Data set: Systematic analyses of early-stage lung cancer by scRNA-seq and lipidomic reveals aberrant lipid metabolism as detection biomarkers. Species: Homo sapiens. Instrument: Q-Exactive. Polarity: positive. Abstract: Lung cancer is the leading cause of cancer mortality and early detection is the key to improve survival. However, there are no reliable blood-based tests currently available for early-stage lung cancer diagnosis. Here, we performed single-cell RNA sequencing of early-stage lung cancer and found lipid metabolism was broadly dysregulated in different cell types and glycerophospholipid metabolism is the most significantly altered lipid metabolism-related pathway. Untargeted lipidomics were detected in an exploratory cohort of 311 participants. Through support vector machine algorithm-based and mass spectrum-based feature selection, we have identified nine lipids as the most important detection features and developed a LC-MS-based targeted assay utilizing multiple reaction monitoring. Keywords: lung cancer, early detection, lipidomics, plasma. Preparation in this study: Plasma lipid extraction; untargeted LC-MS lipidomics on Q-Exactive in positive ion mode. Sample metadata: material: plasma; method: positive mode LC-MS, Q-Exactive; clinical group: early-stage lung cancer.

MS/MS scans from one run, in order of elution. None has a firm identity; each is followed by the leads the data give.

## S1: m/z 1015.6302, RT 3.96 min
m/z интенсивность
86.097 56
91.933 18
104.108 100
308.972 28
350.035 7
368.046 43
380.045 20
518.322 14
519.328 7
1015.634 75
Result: By mass alone: 104.108 C5H14NO+, 86.097 C5H12N+. Possible markers: 104.108 (choline).

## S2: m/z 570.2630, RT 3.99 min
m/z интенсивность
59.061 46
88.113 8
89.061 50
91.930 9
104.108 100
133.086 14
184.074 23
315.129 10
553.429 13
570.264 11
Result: By mass alone: 104.108 C5H14NO+, 89.061 C4H9O2+, 88.113 C5H14N+, 59.061 C2H7N2+. Possible markers: 104.108 (choline), 89.061 (polyethylene glycol unit).

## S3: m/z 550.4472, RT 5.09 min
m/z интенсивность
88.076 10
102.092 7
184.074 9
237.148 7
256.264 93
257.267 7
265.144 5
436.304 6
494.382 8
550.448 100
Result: Formula candidates: C33H60NO5+ 0.79. If C33H60NO5+: assigned ions: 494.382 C29H52NO5+, 436.304 C25H42NO5+, 265.144 C15H21O4+, 256.264 C16H34NO+, 237.148 C14H21O3+.

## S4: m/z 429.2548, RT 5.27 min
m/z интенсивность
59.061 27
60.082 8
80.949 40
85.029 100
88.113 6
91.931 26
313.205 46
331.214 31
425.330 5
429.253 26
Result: By mass alone: 88.113 C5H14N+, 85.029 C4H5O2+, 60.082 C3H10N+, 59.061 C2H7N2+. Possible markers: 85.029 (the acylcarnitine marker).

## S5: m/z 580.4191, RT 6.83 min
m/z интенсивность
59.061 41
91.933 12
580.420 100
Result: Composition C31H59NNaO7+; not identified further. This ion alone may not settle the call.

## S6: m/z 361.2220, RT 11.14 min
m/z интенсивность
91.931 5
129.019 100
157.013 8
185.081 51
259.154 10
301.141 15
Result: [M+H]+ of C18H32O7; probably Tributyl citrate, CCCCOC(=O)CC(O)(CC(=O)OCCCC)C(=O)OCCCC or a near isomer. Class: Carboxylic acids and derivatives.
Annotated peaks: m/z 129.019 C5H5O4+; m/z 157.013 C6H5O5+; m/z 185.081 C9H13O4+ loss of C9H20O3; m/z 259.154 C13H23O5+ loss of C5H10O2
Structure candidates for C18H32O7 [M+H]+, most likely first: 44% Tributyl citrate, CCCCOC(=O)CC(O)(CC(=O)OCCCC)C(=O)OCCCC; 5% tris(2-methylpropyl) 2-hydroxypropane-1,2,3-tricarboxylate, CC(C)COC(=O)CC(O)(CC(=O)OCC(C)C)C(=O)OCC(C)C; 51% other

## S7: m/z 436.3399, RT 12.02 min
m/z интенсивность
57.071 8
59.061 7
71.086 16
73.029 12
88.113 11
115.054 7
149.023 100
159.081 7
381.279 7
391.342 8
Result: [M+NH4]+ of C26H42O4; probably Diisononyl phthalate, CC(C)CCCCCCOC(=O)c1ccccc1C(=O)OCCCCCCC(C)C or a near isomer.
Annotated peaks: m/z 57.071 C4H9+; m/z 71.086 C5H11+; m/z 73.029 C3H5O2+; m/z 115.054 C9H7+; m/z 149.023 C8H5O3+; m/z 159.081 C11H11O+
Structure candidates for C26H42O4 [M+NH4]+, most likely first: 38% Diisononyl phthalate, CC(C)CCCCCCOC(=O)c1ccccc1C(=O)OCCCCCCC(C)C; 6% Bis(3,5,5-trimethylhexyl) phthalate, CC(CCOC(=O)c1ccccc1C(=O)OCCC(C)CC(C)(C)C)CC(C)(C)C; 4% Dinonyl phthalate, CCCCCCCCCOC(=O)c1ccccc1C(=O)OCCCCCCCCC; 52% other

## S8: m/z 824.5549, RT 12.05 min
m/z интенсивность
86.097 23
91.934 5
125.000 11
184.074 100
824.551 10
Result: Likely the lipid PC 36:2 (C44H84NO8P, [M+K]+). This ion alone may not settle the call.
Annotated peaks: m/z 86.097 C5H12N+; m/z 824.551 C44H84KNO8P+ precursor

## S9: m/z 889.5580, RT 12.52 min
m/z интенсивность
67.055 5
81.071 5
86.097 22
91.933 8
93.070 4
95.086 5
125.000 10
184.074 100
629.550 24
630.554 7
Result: By mass alone: 95.086 C7H11+, 86.097 C5H12N+, 81.071 C6H9+.

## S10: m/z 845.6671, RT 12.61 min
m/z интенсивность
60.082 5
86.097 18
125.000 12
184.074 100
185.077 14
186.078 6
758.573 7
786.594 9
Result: By mass alone: 86.097 C5H12N+, 60.082 C3H10N+.

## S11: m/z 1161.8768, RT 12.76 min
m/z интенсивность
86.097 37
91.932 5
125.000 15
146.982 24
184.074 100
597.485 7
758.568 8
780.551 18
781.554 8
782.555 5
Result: By mass alone: 86.097 C5H12N+.

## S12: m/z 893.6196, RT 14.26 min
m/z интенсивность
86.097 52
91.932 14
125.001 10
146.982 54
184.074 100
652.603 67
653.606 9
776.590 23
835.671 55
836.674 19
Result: By mass alone: 86.097 C5H12N+.

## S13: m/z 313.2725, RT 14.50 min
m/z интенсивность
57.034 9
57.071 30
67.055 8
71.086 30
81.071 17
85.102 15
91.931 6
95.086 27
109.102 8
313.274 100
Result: Tentative composition C19H37O3+. Possibly formed in the source.
Annotated peaks: m/z 57.034 C3H5O+; m/z 57.071 C4H9+; m/z 67.055 C5H7+; m/z 71.086 C5H11+; m/z 81.071 C6H9+; m/z 85.102 C6H13+; m/z 95.086 C7H11+; m/z 109.102 C8H13+; m/z 313.274 C19H37O3+ precursor

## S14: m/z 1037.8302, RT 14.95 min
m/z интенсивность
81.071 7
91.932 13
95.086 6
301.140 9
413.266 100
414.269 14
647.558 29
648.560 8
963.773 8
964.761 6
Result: By mass alone: 95.086 C7H11+, 81.071 C6H9+.

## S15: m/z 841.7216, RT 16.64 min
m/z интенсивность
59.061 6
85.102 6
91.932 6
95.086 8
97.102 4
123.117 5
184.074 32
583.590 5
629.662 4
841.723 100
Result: By mass alone: 97.102 C7H13+, 95.086 C7H11+, 85.102 C6H13+, 59.061 C2H7N2+.

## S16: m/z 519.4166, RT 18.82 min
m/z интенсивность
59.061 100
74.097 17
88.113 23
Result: Formula candidates: C31H55N2O4+ 0.73. If right, neutral C31H54N2O4, [M+H]+. If C31H55N2O4+: fragments: 88.113 C5H14N+, 74.097 C4H12N+, 59.061 C2H7N2+.
